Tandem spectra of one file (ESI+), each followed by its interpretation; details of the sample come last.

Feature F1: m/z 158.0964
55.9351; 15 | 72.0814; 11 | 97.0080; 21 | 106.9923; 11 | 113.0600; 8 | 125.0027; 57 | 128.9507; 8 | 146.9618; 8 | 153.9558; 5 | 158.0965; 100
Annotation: No confident formula. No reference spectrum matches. It comes off at 6.0 min.

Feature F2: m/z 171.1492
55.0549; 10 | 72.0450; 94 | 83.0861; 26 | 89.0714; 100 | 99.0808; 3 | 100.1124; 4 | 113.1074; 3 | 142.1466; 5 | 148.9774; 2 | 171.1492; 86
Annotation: C9H19N2O+; most likely C9H18N2O as [M+H]+. No structure assigned. Confidence 0.90. It comes off at 6.2 min.
Fragment ions: 171.1492 C9H19N2O+ precursor | 89.0714 C3H9N2O+ loss of C6H10 | 83.0861 C6H11+ loss of C3H8N2O | 72.0450 C3H6NO+ loss of C6H13N | 55.0549 C4H7+ loss of C5H12N2O
Ranked candidates for C9H18N2O [M+H]+: 3-Cyclohexyl-1,1-dimethylurea, CN(C)C(=O)NC1CCCCC1, p=0.28 | something else, p=0.72

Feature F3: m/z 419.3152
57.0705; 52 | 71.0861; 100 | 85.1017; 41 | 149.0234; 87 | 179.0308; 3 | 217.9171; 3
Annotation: By mass alone: 149.0234 C8H5O3+, 85.1017 C6H13+, 71.0861 C5H11+. No confident formula. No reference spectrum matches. It comes off at 6.6 min.

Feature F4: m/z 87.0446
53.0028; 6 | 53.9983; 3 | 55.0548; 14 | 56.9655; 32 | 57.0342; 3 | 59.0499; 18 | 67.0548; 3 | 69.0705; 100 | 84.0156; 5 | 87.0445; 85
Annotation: Losses from the precursor: CO to 59.0499. No confident formula. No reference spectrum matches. It comes off at 7.8 min.

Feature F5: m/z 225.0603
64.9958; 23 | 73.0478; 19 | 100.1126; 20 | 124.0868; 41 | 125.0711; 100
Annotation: By mass alone: 125.0711 C6H9N2O+. No confident formula. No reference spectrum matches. It comes off at 7.8 min.

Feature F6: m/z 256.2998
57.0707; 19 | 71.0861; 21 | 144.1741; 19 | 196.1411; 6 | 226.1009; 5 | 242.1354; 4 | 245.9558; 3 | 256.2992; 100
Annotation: The ion is C17H38N+. A better scan would help confirm this. Confidence 0.98. It comes off at 8.1 min.
Fragment ions: 256.2992 C17H38N+ precursor | 144.1741 C9H22N+ loss of C8H16 | 71.0861 C5H11+ loss of C12H27N | 57.0707 C4H9+ loss of C13H29N

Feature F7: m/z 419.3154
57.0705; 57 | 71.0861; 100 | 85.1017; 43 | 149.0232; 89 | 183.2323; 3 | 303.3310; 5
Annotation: By mass alone: 149.0232 C8H5O3+, 85.1017 C6H13+, 71.0861 C5H11+. No confident formula. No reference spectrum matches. It comes off at 8.2 min.

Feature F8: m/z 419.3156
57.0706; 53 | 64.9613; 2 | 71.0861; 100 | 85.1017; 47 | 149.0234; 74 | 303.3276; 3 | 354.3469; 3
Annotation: By mass alone: 149.0234 C8H5O3+, 85.1017 C6H13+, 71.0861 C5H11+. No confident formula. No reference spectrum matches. It comes off at 8.8 min.

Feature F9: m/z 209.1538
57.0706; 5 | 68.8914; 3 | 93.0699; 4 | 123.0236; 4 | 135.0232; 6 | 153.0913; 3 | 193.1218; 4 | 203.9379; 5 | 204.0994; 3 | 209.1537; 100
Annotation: Best ion formula, uncertain: C13H21O2+. It comes off at 9.0 min.

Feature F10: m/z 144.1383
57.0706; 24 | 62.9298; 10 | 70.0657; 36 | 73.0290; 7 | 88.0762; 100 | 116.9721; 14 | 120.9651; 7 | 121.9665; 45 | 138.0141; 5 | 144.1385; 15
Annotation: Best ion formula, uncertain: C8H18NO+. The call may need more than this one scan. Confidence 0.82. It comes off at 9.8 min.
Fragment ions: 144.1385 C8H18NO+ precursor | 88.0762 C4H10NO+ loss of C4H8 | 70.0657 C4H8N+ loss of C4H10O | 57.0706 C4H9+ loss of C4H9NO

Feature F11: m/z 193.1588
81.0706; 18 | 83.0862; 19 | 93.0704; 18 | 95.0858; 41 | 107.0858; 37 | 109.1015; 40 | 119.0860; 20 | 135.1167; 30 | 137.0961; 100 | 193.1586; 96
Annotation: C13H21O+; most likely C13H20O as [M+H]+. No structure assigned. Confidence 0.80. It comes off at 10.3 min.
Fragment ions: 193.1586 C13H21O+ precursor | 137.0961 C9H13O+ loss of C4H8 | 135.1167 C10H15+ loss of C3H6O | 119.0860 C9H11+ loss of C4H10O | 109.1015 C8H13+ loss of C5H8O | 107.0858 C8H11+ loss of C5H10O | 95.0858 C7H11+ loss of C6H10O | 93.0704 C7H9+ loss of C6H12O | 83.0862 C6H11+ loss of C7H10O | 81.0706 C6H9+ loss of C7H12O
Ranked candidates for C13H20O [M+H]+: beta-ionone, CC(=O)C=CC1=C(C)CCCC1(C)C, p=0.29 | 2-methyl-3-(2,6,6-trimethylcyclohex-2-en-1-yl)prop-2-enal, CC(C=O)=CC1C(C)=CCCC1(C)C, p=0.04 | 3a,6-dimethyl-6a-propan-2-yl-3,4-dihydro-1H-pentalen-2-one, CC1=CCC2(C)CC(=O)CC12C(C)C, p=0.04 | CC(C)=C1CCC2(C)CC(=O)CC12C, p=0.03 | something else, p=0.60

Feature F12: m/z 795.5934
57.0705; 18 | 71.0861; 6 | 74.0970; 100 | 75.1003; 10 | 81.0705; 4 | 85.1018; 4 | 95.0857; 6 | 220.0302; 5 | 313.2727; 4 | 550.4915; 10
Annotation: By mass alone: 95.0857 C7H11+, 74.0970 C4H12N+, 71.0861 C5H11+. No confident formula. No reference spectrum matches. It comes off at 10.4 min.

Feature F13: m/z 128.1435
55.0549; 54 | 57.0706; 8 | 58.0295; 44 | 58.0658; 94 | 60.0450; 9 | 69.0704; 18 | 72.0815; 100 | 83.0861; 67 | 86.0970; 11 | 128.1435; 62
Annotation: C8H18N+; most likely C8H17N as [M+H]+. No structure assigned. Confidence 0.90. It comes off at 10.6 min.
Fragment ions: 128.1435 C8H18N+ precursor | 86.0970 C5H12N+ loss of C3H6 | 83.0861 C6H11+ loss of C2H7N | 72.0815 C4H10N+ loss of C4H8 | 69.0704 C5H9+ loss of C3H9N | 58.0658 C3H8N+ loss of C5H10 | 57.0706 C4H9+ loss of C4H9N | 55.0549 C4H7+ loss of C4H11N
Ranked candidates for C8H17N [M+H]+: N-ethylhex-2-en-1-amine, CCCC=CCNCC, p=0.10 | N,N,4-trimethylpent-3-en-1-amine, CC(C)=CCCN(C)C, p=0.08 | something else, p=0.82

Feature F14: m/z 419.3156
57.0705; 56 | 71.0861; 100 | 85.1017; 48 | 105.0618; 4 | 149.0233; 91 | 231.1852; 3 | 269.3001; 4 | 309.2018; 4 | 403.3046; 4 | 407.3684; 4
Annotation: By mass alone: 149.0233 C8H5O3+, 85.1017 C6H13+, 71.0861 C5H11+. No confident formula. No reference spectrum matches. It comes off at 10.6 min.

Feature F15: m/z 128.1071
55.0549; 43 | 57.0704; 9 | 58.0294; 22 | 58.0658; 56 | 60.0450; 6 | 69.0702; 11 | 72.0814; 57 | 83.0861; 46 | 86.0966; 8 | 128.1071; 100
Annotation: C7H14NO+; most likely C7H13NO as [M+H]+. No structure assigned. Confidence 0.73. It comes off at 10.6 min.
Fragment ions: 128.1071 C7H14NO+ precursor | 86.0966 C5H12N+ loss of C2H2O | 83.0861 C6H11+ loss of CH3NO | 72.0814 C4H10N+ loss of C3H4O | 69.0702 C5H9+ loss of C2H5NO | 60.0450 C2H6NO+ loss of C5H8 | 58.0658 C3H8N+ loss of C4H6O | 58.0294 C2H4NO+ loss of C5H10 | 57.0704 C4H9+ loss of C3H5NO | 55.0549 C4H7+ loss of C3H7NO

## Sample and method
Acquired on: Q Exactive HF
Preparation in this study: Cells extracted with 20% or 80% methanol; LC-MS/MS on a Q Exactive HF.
Medium: LB
Extract: 20% methanol
Run type: medium control
Title: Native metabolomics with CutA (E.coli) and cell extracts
